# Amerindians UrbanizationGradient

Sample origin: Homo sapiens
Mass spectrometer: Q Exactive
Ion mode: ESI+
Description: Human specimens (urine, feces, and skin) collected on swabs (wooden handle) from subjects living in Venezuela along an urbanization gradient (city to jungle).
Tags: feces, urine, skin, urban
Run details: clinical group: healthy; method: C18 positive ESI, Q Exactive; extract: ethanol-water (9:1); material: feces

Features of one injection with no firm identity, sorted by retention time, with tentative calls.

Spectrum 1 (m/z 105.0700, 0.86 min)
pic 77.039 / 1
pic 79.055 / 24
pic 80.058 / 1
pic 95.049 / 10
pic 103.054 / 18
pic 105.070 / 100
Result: Composition C8H9+; not identified further. May be an in-source fragment.

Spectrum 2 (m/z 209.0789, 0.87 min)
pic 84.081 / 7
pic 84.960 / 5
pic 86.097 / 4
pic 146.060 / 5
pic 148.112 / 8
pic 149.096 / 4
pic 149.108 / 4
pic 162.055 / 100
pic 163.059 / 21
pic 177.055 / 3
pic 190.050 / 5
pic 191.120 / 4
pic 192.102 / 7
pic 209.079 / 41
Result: Best ion formula, uncertain: C9H14NaO4+. This ion alone may not settle the call.

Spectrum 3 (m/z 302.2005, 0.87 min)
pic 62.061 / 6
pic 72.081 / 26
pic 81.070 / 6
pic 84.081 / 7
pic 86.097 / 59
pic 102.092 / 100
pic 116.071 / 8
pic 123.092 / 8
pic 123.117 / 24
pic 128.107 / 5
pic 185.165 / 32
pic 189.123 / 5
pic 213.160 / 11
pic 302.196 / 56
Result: Low-mass fragments fit 123.117 C9H15+, 86.097 C5H12N+, 72.081 C4H10N+.

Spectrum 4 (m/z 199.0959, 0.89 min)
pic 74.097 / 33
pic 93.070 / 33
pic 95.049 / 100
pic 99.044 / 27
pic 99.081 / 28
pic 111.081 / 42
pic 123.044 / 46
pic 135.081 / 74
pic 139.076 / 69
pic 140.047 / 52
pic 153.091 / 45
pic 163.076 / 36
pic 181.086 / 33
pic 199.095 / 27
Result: Mass differences fit 2 H2O to 163.076, CH2O2 to 153.091, C2H4O2 to 139.076, CH2O2 + H2O to 135.081. Low-mass fragments fit 93.070 C7H9+.

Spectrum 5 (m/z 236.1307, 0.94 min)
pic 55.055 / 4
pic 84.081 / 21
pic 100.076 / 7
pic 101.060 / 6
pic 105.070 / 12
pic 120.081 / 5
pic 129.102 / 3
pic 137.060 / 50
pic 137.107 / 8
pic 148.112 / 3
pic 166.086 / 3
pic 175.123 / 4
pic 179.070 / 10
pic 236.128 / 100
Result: Likely formula C13H17NO3 ([M+H]+, ion C13H18NO3+).

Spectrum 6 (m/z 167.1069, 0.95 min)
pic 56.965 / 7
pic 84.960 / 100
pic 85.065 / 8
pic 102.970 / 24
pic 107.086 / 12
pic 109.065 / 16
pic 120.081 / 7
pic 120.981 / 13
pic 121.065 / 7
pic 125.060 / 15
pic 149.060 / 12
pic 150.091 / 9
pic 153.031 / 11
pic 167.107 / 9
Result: Mass differences fit C3H6 to 125.060, C2H4O2 to 107.086. Likely formula C10H14O2 ([M+H]+, ion C10H15O2+). Much of the strong signal is not assigned to this ion.

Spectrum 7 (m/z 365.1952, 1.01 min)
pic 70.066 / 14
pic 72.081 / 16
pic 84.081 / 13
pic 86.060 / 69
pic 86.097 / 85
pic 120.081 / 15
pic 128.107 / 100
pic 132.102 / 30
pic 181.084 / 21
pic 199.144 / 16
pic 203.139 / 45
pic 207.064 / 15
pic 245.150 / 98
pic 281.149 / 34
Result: Low-mass fragments fit 86.097 C5H12N+, 86.060 C4H8NO+, 72.081 C4H10N+.

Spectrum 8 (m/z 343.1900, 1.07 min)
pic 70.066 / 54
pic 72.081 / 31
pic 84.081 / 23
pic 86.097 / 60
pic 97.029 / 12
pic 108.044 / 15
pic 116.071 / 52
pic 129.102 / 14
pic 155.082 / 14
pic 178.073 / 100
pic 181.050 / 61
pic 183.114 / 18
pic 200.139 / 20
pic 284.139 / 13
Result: Likely metal adduct ion.

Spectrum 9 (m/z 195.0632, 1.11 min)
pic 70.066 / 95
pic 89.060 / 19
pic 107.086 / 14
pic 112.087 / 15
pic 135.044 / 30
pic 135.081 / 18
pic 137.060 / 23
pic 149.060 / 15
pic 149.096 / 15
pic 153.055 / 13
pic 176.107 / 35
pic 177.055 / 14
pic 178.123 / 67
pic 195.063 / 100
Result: Low-mass fragments fit 89.060 C4H9O2+.

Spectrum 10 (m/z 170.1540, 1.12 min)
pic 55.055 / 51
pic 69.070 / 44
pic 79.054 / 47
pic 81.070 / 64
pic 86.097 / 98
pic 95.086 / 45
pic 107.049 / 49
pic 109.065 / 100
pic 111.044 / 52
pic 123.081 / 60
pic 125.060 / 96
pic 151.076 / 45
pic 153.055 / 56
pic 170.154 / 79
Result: Likely formula C10H19NO ([M+H]+, ion C10H20NO+).

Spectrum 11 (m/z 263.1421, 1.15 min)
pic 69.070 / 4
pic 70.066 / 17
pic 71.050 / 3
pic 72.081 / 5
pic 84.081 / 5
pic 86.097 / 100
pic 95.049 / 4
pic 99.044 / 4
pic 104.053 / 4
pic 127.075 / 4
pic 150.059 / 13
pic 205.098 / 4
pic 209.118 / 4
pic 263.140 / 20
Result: Tentatively Leu-met, CSCCC(NC(=O)C(N)CC(C)C)C(=O)O or a related isomer (C11H22N2O3S, [M+H]+).

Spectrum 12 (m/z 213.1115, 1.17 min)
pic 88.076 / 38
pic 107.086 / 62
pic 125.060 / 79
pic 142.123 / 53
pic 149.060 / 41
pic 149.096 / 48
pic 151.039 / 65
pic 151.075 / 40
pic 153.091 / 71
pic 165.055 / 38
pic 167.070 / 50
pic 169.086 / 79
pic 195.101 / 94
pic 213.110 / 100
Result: Mass differences fit H2O to 195.101, C2H6O to 167.070, C2H4O2 to 153.091, CH2O2 + H2O to 149.096. Low-mass fragments fit 107.086 C8H11+, 88.076 C4H10NO+.

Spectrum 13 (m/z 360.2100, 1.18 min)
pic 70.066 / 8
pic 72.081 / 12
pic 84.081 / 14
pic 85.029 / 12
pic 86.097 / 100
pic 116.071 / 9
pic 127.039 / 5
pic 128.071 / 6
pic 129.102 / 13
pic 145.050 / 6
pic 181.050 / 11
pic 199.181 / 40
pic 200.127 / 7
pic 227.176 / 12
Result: Low-mass fragments fit 86.097 C5H12N+, 85.029 C4H5O2+, 84.081 C5H10N+.

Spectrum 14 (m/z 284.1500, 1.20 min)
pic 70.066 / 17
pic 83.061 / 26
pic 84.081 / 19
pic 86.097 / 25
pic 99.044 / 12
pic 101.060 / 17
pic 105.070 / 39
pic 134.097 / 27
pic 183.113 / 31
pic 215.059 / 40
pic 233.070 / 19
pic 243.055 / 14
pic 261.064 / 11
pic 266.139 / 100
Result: Mass differences fit H2O to 266.139. Best ion formula, uncertain: C14H22NO5+.
Possible structures for C14H21NO5 [M+H]+ (probability): 3,4,5,6-tetrahydroxy-2-(2-phenylethylamino)hexanal, O=CC(NCCc1ccccc1)C(O)C(O)C(O)CO: 0.15; something else: 0.85

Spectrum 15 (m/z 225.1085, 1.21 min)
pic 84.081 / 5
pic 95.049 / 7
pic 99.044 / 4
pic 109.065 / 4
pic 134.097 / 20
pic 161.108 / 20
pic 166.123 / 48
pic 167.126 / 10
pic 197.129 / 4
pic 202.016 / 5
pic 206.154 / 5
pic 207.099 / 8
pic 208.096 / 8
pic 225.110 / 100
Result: Mass differences fit H2O to 207.099.

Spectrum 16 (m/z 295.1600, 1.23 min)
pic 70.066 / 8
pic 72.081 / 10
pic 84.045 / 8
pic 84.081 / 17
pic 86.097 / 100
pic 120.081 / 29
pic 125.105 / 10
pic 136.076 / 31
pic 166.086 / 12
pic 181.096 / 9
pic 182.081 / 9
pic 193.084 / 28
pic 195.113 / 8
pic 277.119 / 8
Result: Low-mass fragments fit 120.081 C8H10N+, 86.097 C5H12N+, 84.081 C5H10N+. Candidate ion formulas, none certain: C10H23N4O6+ 0.25.

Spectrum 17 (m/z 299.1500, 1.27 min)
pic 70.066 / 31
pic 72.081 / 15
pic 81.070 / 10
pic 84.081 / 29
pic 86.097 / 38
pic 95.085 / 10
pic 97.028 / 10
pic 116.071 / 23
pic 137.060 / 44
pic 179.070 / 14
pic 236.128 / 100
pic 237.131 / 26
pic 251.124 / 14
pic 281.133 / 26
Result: Low-mass fragments fit 86.097 C5H12N+, 84.081 C5H10N+, 70.066 C4H8N+. Candidate ion formulas, none certain: C16H19N4O2+ 0.24.

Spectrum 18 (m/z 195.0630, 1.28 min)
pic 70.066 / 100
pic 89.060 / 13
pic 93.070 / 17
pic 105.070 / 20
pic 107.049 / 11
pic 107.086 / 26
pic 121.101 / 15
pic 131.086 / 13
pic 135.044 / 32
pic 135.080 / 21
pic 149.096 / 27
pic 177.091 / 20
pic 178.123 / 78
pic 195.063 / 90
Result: Low-mass fragments fit 93.070 C7H9+, 89.060 C4H9O2+.

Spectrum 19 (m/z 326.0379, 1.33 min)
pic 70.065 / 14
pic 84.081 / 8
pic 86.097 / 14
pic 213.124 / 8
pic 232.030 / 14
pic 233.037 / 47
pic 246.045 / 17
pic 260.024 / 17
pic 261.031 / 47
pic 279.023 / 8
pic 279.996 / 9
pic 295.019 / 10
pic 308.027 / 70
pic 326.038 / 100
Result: Mass differences fit H2O to 308.027, C2H6O to 279.996. [M+H]+ of C11H11N5O3S2, probably Urothion, CSc1c(C(O)CO)sc2nc3nc(N)[nH]c(=O)c3nc12.
Possible structures for C11H11N5O3S2 [M+H]+ (probability): Urothion, CSc1c(C(O)CO)sc2nc3nc(N)[nH]c(=O)c3nc12: 0.77; something else: 0.23

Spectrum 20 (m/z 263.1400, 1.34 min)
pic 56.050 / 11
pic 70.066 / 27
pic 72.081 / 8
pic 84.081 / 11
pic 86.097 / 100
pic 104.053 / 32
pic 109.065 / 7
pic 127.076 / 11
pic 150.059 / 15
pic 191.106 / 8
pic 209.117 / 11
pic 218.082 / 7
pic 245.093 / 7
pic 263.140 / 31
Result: Tentatively Leu-met, CSCCC(NC(=O)C(N)CC(C)C)C(=O)O or a related isomer (C11H22N2O3S, [M+H]+).

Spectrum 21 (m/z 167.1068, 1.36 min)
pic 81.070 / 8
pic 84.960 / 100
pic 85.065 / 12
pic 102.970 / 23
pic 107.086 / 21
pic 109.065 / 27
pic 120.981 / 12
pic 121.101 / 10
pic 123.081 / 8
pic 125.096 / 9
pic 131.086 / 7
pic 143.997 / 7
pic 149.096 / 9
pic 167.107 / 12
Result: Mass differences fit C2H4O2 to 107.086. Likely formula C10H14O2 ([M+H]+, ion C10H15O2+). Much of the strong signal is not assigned to this ion.

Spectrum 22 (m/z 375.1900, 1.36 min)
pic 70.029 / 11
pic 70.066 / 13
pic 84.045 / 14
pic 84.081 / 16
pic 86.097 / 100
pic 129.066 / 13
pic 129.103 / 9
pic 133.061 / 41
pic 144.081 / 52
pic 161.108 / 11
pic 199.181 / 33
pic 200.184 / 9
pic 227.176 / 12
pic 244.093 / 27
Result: Low-mass fragments fit 144.081 C10H10N+, 86.097 C5H12N+, 84.081 C5H10N+.

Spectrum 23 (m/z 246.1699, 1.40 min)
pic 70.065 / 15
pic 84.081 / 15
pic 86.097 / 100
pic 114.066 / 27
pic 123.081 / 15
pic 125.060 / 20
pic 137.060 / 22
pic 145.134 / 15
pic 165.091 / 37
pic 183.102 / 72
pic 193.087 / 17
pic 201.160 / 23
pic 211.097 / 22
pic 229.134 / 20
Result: Best ion formula, uncertain: C12H24NO4+.

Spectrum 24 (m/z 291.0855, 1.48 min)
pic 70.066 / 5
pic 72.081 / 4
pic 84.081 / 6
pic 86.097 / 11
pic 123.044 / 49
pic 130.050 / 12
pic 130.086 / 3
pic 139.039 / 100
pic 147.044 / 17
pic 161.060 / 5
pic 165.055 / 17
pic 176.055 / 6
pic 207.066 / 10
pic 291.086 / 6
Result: Low-mass fragments fit 130.050 C5H8NO3+, 86.097 C5H12N+, 84.081 C5H10N+.

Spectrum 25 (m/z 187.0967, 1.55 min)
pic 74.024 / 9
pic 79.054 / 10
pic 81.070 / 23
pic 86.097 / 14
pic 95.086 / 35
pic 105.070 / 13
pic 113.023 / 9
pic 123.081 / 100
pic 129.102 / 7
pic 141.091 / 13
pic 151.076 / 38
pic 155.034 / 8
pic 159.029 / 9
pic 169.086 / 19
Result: Mass differences fit H2O to 169.086, 2 H2O to 151.076, CH2O2 to 141.091, CH2O2 + H2O to 123.081. Low-mass fragments fit 95.086 C7H11+, 81.070 C6H9+, 79.054 C6H7+.

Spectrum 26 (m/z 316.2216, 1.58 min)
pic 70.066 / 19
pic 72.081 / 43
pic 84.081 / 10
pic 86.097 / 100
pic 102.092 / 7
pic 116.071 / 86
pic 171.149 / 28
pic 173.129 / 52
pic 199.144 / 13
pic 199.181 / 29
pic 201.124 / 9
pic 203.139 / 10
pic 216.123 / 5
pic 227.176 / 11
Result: Likely formula C15H29N3O4 ([M+H]+, ion C15H30N3O4+).
Possible structures for C15H29N3O4 [M+H]+ (probability): Ile-Ile-Ala, CCC(C)C(N)C(=O)NC(C(=O)NC(C)C(=O)O)C(C)CC: 0.09; Leu-Ile-Ala, CCC(C)C(NC(=O)C(N)CC(C)C)C(=O)NC(C)C(=O)O: 0.09; Ile-Leu-Ala, CCC(C)C(N)C(=O)NC(CC(C)C)C(=O)NC(C)C(=O)O: 0.04; something else: 0.78

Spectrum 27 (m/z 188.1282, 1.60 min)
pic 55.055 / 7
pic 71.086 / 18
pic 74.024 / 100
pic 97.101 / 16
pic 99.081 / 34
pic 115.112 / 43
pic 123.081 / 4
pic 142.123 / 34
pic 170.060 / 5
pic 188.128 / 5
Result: Mass differences fit CH2O2 to 142.123. [M+H]+ of C9H17NO3, probably 2-amino-4-oxononanoic acid, CCCCCC(=O)CC(N)C(=O)O.
Possible structures for C9H17NO3 [M+H]+ (probability): 2-amino-4-oxononanoic acid, CCCCCC(=O)CC(N)C(=O)O: 0.70; something else: 0.30

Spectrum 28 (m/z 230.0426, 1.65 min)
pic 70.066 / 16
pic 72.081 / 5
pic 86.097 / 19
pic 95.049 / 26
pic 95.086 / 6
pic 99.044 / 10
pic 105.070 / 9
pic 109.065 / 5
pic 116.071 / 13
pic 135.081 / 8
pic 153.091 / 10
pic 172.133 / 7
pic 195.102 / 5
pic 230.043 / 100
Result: Best ion formula, uncertain: C10H9NNaO4+. This ion alone may not settle the call.

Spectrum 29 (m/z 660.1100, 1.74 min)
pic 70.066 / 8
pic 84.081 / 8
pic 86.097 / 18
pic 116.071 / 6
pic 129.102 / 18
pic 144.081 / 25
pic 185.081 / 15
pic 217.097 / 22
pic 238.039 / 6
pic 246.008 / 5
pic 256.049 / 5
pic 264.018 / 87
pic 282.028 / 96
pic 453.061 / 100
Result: Low-mass fragments fit 144.081 C10H10N+, 86.097 C5H12N+, 70.066 C4H8N+.
